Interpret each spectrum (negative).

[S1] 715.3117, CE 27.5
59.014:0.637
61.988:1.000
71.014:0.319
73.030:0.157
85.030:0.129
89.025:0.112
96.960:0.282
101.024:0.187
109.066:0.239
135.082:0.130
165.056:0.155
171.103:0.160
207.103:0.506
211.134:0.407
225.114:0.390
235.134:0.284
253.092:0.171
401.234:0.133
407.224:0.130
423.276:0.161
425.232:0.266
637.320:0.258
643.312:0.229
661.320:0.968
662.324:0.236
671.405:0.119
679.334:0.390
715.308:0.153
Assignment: By mass alone: 171.103 C9H15O3-, 135.082 C9H11O-, 109.066 C7H9O-, 101.024 C4H5O3-, 89.025 C3H5O3-, 85.030 C4H5O2-, 73.030 C3H5O2-, 71.014 C3H3O2-, 59.014 C2H3O2-.

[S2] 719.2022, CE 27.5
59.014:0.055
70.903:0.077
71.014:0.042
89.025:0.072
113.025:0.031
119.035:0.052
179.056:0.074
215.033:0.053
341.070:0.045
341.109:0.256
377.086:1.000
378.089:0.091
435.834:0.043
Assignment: By mass alone: 89.025 C3H5O3-, 59.014 C2H3O2-.

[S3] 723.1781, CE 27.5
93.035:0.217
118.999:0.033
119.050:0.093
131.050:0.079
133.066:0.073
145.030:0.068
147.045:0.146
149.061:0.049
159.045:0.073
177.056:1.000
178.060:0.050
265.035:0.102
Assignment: Tentative composition C32H35O19-. Estimated probability 0.81.
Peak assignments: m/z 265.035 C12H9O7- | m/z 177.056 C10H9O3- | m/z 159.045 C10H7O2- | m/z 149.061 C9H9O2- | m/z 147.045 C9H7O2- | m/z 145.030 C9H5O2- | m/z 133.066 C9H9O- | m/z 131.050 C9H7O- | m/z 119.050 C8H7O- | m/z 93.035 C6H5O-

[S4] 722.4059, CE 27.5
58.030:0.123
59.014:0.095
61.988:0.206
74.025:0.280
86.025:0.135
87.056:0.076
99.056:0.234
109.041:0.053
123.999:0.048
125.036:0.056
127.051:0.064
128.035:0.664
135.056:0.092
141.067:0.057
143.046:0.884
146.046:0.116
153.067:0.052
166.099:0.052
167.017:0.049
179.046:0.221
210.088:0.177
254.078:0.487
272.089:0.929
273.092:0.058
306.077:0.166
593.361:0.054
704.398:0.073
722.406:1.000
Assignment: By mass alone: 166.099 C8H12N3O-, 146.046 C5H8NO4-, 143.046 C5H7N2O3-, 141.067 C6H9N2O2-, 135.056 C7H7N2O-, 128.035 C5H6NO3-, 127.051 C5H7N2O2-, 125.036 C5H5N2O2-, 109.041 C5H5N2O-, 99.056 C4H7N2O-, 87.056 C3H7N2O-, 86.025 C3H4NO2-, 74.025 C2H4NO2-, 59.014 C2H3O2-, 58.030 C2H4NO-. Often a marker: 74.025 (glycinate); isomers are possible.

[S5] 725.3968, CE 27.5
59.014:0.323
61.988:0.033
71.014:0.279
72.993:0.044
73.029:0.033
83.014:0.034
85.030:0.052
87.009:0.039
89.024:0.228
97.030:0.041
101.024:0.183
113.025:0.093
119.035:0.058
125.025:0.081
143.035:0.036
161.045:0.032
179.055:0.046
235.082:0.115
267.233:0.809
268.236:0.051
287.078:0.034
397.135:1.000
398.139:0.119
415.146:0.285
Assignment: Tentative composition C34H61O16-. Estimated probability 0.73.
Peak assignments: m/z 415.146 C15H27O13- | m/z 267.233 C17H31O2- | m/z 235.082 C9H15O7- | m/z 125.025 C6H5O3- | m/z 119.035 C4H7O4- | m/z 113.025 C5H5O3- | m/z 101.024 C4H5O3- | m/z 97.030 C5H5O2- | m/z 89.024 C3H5O3- | m/z 85.030 C4H5O2- | m/z 72.993 C2HO3- | m/z 71.014 C3H3O2- | m/z 59.014 C2H3O2-

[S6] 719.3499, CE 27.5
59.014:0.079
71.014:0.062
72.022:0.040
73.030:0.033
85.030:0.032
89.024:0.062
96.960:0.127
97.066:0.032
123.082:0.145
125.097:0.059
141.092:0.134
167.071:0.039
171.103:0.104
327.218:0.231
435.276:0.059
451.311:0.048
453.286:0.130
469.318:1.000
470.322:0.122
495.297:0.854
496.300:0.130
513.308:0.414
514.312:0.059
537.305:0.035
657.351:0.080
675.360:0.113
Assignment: Tentative composition C34H55O16-. Estimated probability 0.59.
Peak assignments: m/z 675.360 C33H55O14- loss of CO2 | m/z 657.351 C33H53O13- loss of CH2O3 | m/z 513.308 C27H45O9- | m/z 495.297 C27H43O8- | m/z 469.318 C26H45O7- | m/z 435.276 C25H39O6- | m/z 171.103 C9H15O3- | m/z 141.092 C8H13O2- | m/z 125.097 C8H13O- | m/z 123.082 C8H11O- | m/z 89.024 C3H5O3- | m/z 71.014 C3H3O2- | m/z 59.014 C2H3O2-

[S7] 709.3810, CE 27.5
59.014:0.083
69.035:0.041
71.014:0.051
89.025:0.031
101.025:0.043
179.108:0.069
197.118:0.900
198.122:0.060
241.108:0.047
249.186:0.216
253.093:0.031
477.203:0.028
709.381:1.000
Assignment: C37H57O13-; most likely C37H58O13 as [M-H]-. No structure assigned. Estimated probability 0.83.
Peak assignments: m/z 709.381 precursor | m/z 249.186 C16H25O2- | m/z 241.108 C12H17O5- | m/z 197.118 C11H17O3- | m/z 179.108 C11H15O2- | m/z 101.025 C4H5O3- | m/z 71.014 C3H3O2- | m/z 69.035 C4H5O- | m/z 59.014 C2H3O2-

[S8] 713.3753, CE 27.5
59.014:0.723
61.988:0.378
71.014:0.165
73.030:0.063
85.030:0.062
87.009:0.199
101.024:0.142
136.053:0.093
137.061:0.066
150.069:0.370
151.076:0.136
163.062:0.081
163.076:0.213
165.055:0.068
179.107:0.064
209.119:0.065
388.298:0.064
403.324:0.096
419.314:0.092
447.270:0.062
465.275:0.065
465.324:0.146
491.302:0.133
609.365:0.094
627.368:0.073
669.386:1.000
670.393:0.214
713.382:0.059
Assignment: Losses from the precursor: CO2 to 669.386. By mass alone: 163.062 C6H11O5-, 101.024 C4H5O3-, 87.009 C3H3O3-, 85.030 C4H5O2-, 73.030 C3H5O2-, 71.014 C3H3O2-, 59.014 C2H3O2-.

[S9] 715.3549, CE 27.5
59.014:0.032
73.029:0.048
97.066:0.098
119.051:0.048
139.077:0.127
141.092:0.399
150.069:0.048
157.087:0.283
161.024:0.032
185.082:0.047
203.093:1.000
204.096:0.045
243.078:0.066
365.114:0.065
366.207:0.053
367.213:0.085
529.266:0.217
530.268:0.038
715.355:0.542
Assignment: By mass alone: 157.087 C8H13O3-, 141.092 C8H13O2-, 97.066 C6H9O-.

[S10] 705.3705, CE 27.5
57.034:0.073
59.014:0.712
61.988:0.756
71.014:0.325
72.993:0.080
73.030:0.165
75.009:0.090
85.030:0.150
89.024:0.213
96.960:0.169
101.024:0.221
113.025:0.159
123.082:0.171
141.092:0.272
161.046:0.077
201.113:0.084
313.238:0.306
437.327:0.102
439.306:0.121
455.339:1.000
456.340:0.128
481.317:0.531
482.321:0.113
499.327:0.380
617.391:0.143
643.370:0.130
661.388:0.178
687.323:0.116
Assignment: Tentative composition C34H57O15-. Estimated probability 0.63.
Peak assignments: m/z 643.370 C33H55O12- loss of CH2O3 | m/z 481.317 C27H45O7- | m/z 455.339 C26H47O6- | m/z 201.113 C10H17O4- | m/z 161.046 C6H9O5- | m/z 141.092 C8H13O2- | m/z 123.082 C8H11O- | m/z 113.025 C5H5O3- | m/z 101.024 C4H5O3- | m/z 89.024 C3H5O3- | m/z 85.030 C4H5O2- | m/z 75.009 C2H3O3- | m/z 73.030 C3H5O2- | m/z 72.993 C2HO3- | m/z 71.014 C3H3O2- | m/z 59.014 C2H3O2- | m/z 57.034 C3H5O-

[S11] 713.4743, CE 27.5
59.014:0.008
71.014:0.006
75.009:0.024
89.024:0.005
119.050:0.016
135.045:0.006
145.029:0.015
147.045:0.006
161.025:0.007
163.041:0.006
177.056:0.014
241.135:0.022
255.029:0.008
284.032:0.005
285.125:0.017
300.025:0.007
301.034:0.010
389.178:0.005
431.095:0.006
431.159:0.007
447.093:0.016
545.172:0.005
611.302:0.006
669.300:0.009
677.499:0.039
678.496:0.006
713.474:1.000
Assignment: Losses from the precursor: HCl to 677.499. By mass alone: 89.024 C3H5O3-, 75.009 C2H3O3-, 71.014 C3H3O2-, 59.014 C2H3O2-.

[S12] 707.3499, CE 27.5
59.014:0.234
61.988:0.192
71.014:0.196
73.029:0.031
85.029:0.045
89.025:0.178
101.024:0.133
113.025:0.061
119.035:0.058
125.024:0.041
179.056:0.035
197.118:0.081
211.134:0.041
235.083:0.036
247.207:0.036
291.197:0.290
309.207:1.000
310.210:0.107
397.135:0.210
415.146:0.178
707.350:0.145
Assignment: Tentative composition C33H55O16-. Estimated probability 0.68.
Peak assignments: m/z 707.350 precursor | m/z 415.146 C15H27O13- | m/z 309.207 C18H29O4- | m/z 291.197 C18H27O3- | m/z 211.134 C12H19O3- | m/z 197.118 C11H17O3- | m/z 125.024 C6H5O3- | m/z 119.035 C4H7O4- | m/z 113.025 C5H5O3- | m/z 101.024 C4H5O3- | m/z 89.025 C3H5O3- | m/z 85.029 C4H5O2- | m/z 71.014 C3H3O2- | m/z 59.014 C2H3O2-

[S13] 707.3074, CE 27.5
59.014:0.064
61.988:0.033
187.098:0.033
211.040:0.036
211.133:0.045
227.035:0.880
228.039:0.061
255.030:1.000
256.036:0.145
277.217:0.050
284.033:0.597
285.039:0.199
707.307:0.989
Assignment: Tentative composition C39H47O12-. Estimated probability 0.58.
Candidates for C39H48O12 [M-H]-, with the chance of each: CCC=CCC=CCC=CCCCCCCCC(=O)OCC1OC(Oc2c(-c3ccc(O)cc3)oc3cc(O)cc(O)c3c2=O)C(O)C(O)C1O (in silico) 0.15 | other 0.85
Peak assignments: m/z 707.307 precursor | m/z 284.033 C15H8O6-• | m/z 227.035 C13H7O4- | m/z 59.014 C2H3O2-

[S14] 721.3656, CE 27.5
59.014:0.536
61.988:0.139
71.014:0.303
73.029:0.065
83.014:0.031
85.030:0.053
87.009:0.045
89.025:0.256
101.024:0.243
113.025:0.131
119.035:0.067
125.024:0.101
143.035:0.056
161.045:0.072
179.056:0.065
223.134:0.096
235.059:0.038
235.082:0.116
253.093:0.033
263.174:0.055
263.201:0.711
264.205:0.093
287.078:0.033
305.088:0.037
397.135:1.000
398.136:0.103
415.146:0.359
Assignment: Tentative composition C34H57O16-.

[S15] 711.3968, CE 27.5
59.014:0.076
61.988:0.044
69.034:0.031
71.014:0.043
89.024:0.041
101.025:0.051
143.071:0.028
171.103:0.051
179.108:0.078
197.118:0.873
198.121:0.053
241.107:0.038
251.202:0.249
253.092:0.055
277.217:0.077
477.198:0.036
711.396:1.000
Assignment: Tentative composition C37H59O13-. Estimated probability 0.65.
Peak assignments: m/z 711.396 precursor | m/z 477.198 C21H33O12- | m/z 251.202 C16H27O2- | m/z 197.118 C11H17O3- | m/z 179.108 C11H15O2- | m/z 171.103 C9H15O3- | m/z 101.025 C4H5O3- | m/z 89.024 C3H5O3- | m/z 71.014 C3H3O2- | m/z 59.014 C2H3O2-

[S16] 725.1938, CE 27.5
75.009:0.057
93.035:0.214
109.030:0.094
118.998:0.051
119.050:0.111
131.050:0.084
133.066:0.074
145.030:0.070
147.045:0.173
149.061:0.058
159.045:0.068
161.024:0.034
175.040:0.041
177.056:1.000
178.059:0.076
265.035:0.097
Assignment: C32H37O19-; most likely C32H38O19 as [M-H]-. No structure assigned. Estimated probability 0.80.
Peak assignments: m/z 265.035 C12H9O7- | m/z 177.056 C10H9O3- | m/z 175.040 C10H7O3- | m/z 159.045 C10H7O2- | m/z 149.061 C9H9O2- | m/z 147.045 C9H7O2- | m/z 145.030 C9H5O2- | m/z 133.066 C9H9O- | m/z 131.050 C9H7O- | m/z 119.050 C8H7O- | m/z 118.998 C3H3O5- | m/z 109.030 C6H5O2- | m/z 93.035 C6H5O- | m/z 75.009 C2H3O3-

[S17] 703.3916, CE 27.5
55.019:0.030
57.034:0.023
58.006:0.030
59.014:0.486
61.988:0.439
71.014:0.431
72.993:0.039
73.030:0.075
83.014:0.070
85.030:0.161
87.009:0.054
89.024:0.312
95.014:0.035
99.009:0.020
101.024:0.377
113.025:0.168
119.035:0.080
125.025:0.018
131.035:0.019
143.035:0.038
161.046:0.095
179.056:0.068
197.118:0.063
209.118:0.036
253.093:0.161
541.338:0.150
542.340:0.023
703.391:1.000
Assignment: Tentative composition C35H59O14-. Estimated probability 0.78.
Peak assignments: m/z 703.391 precursor | m/z 253.093 C9H17O8- | m/z 209.118 C12H17O3- | m/z 197.118 C11H17O3- | m/z 179.056 C6H11O6- | m/z 161.046 C6H9O5- | m/z 143.035 C6H7O4- | m/z 119.035 C4H7O4- | m/z 113.025 C5H5O3- | m/z 101.024 C4H5O3- | m/z 99.009 C4H3O3- | m/z 95.014 C5H3O2- | m/z 89.024 C3H5O3- | m/z 87.009 C3H3O3- | m/z 85.030 C4H5O2- | m/z 83.014 C4H3O2- | m/z 73.030 C3H5O2- | m/z 72.993 C2HO3- | m/z 71.014 C3H3O2- | m/z 59.014 C2H3O2- | m/z 57.034 C3H5O- | m/z 55.019 C3H3O-

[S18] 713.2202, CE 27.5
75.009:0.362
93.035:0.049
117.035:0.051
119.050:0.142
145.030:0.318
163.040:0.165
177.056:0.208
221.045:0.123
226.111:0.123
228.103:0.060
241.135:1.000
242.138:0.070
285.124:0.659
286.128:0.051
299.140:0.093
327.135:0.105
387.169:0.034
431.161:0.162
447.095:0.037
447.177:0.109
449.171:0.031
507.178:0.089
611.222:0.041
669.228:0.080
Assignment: By mass alone: 119.050 C8H7O-, 117.035 C8H5O-, 75.009 C2H3O3-.

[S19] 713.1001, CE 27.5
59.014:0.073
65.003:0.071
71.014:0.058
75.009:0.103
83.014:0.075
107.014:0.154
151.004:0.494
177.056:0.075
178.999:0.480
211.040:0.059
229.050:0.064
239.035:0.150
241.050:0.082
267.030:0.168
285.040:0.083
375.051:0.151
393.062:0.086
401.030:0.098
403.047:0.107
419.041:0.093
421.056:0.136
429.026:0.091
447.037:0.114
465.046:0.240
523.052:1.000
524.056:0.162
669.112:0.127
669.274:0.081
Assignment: Tentative composition C32H25O19-. Estimated probability 0.59.
Peak assignments: m/z 669.112 C31H25O17- loss of CO2 | m/z 523.052 C25H15O13- loss of C7H10O6 | m/z 465.046 C23H13O11- | m/z 393.062 C21H13O8- | m/z 229.050 C13H9O4- | m/z 211.040 C13H7O3- | m/z 177.056 C10H9O3- | m/z 83.014 C4H3O2- | m/z 75.009 C2H3O3- | m/z 71.014 C3H3O2- | m/z 65.003 C4HO- | m/z 59.014 C2H3O2-

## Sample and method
Species named by the depositors: Nephrolepis auriculata
MS platform: Q Exactive
Title: Reference metabolome of Nephrolepis auriculata, several tissues, redundant spectra removed
